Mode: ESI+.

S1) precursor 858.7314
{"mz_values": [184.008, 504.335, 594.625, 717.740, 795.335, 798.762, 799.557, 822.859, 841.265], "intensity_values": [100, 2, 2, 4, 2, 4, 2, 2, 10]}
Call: Tentative composition C50H101NO7P+. This ion alone may not settle the call. RT 78.2 min.

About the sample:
Sample origin: Homo sapiens
Acquired on: LTQ Orbitrap Velos
Preparation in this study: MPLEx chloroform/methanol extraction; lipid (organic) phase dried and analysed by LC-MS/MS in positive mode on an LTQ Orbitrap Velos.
Method: lipidomics, positive mode
Treatment: mock infection
Material: Calu-3 2B4 cells
Time: 12 hours
Data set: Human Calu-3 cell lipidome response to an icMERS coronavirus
